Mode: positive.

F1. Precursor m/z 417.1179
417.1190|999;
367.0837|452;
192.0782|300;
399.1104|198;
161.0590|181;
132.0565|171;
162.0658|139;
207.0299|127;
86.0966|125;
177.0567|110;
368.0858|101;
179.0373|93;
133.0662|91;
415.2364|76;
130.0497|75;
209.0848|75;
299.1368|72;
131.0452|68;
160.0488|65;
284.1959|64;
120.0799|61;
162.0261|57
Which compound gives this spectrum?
Mass differences fit H2O to 399.1104. Ranked ion formulas (unconfirmed): C18H21F3N2O4P+, score 0.86. If right, neutral C18H20F3N2O4P, [M+H]+. Assuming C18H21F3N2O4P+: peaks explained: 399.1104 C18H19F3N2O3P+, 192.0782 C7H15NO3P+, 120.0799 C8H10N+, 86.0966 C5H12N+. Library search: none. Eluted at 3.9 min.

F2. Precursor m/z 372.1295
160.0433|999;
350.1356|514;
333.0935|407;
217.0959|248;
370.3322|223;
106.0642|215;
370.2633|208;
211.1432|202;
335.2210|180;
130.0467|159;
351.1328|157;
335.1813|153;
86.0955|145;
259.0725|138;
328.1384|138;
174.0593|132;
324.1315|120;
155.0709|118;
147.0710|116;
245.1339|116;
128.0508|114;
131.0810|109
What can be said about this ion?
Mass differences fit CO2 to 328.1384. Fragments with one fitting formula: 86.0955 C5H12N+. Formula: undetermined. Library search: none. Eluted at 4.1 min.

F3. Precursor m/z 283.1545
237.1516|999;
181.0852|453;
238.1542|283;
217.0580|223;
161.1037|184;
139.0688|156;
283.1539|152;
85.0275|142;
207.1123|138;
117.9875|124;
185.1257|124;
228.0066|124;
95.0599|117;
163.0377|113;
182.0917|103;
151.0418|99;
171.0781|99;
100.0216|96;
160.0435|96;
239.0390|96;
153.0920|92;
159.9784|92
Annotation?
Best ion formula, uncertain: C15H23O5+. Eluted at 4.2 min.

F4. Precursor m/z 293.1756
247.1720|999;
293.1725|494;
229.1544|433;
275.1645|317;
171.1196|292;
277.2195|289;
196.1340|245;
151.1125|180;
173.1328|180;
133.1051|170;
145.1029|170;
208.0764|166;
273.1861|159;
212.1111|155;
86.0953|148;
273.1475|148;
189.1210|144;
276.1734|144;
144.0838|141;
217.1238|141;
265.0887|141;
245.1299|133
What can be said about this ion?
Mass differences fit H2O to 275.1645, CH2O2 to 247.1720. Fragments with one fitting formula: 86.0953 C5H12N+. Formula: undetermined. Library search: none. Eluted at 4.2 min.

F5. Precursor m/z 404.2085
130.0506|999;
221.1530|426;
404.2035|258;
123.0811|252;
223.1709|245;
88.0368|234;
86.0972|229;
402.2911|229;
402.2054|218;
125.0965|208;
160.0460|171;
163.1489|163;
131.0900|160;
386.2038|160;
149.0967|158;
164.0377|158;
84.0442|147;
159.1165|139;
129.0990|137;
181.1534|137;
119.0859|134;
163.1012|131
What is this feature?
Fragments with one fitting formula: 163.1489 C12H19+, 119.0859 C9H11+, 86.0972 C5H12N+. Formula: undetermined. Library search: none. Eluted at 4.3 min.

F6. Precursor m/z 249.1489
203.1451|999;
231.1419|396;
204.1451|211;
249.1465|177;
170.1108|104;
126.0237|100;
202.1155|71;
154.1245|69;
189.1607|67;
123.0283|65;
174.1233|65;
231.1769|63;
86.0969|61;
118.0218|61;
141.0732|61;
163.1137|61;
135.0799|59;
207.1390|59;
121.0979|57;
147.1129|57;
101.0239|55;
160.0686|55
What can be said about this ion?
Likely formula C15H20O3 ([M+H]+, ion C15H21O3+). (p = 0.80). Eluted at 4.4 min.
Annotated peaks: 101.0239 = C4H5O3+; 135.0799 = C9H11O+; 203.1451 = C14H19O+ (CH2O2 lost); 207.1390 = C13H19O2+ (C2H2O lost); 249.1465 = C15H21O3+ (precursor)

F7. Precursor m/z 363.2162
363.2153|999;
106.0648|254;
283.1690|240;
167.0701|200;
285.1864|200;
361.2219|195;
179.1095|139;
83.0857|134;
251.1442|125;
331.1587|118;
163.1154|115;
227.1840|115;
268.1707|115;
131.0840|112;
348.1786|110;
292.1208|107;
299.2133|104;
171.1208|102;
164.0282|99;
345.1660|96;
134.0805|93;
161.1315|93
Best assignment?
Best ion formula, uncertain: C21H31O5+. A better scan would help confirm this. Eluted at 4.6 min.

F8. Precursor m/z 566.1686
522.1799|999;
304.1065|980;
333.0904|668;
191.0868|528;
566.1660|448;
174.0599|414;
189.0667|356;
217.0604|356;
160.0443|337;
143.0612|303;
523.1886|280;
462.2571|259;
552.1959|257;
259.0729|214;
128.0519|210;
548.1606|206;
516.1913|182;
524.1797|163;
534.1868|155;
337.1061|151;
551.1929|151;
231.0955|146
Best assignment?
Likely formula C27H27N5O7S ([M+H]+, ion C27H28N5O7S+). A better scan would help confirm this. (p = 0.88). Eluted at 4.6 min.
Annotated peaks: 128.0519 = C6H10NS+; 143.0612 = C9H7N2+; 160.0443 = C6H10NO2S+; 174.0599 = C7H12NO2S+; 189.0667 = C10H9N2O2+; 516.1913 = C27H26N5O6+ (H2OS lost); 522.1799 = C26H28N5O5S+ (CO2 lost); 548.1606 = C27H26N5O6S+ (H2O lost); 566.1660 = C27H28N5O7S+ (precursor)

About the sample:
Organism or sample type: Mus musculus
Mass spectrometer: maXis
Preparation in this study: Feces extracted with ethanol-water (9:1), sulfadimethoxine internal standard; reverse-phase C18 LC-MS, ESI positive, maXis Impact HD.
Strain: C57Bl/6
Method: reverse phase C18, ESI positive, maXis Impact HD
Treatment: high-fat diet
Antibiotics: ampicillin, vancomycin, neomycin, metronidazole
Material: feces
Genotype: Cd8a knockout
Time: 11 months
Health: NASH, obesity, HCC,CD8KO, ABX
Extract: ethanol-water (9:1)
Dataset: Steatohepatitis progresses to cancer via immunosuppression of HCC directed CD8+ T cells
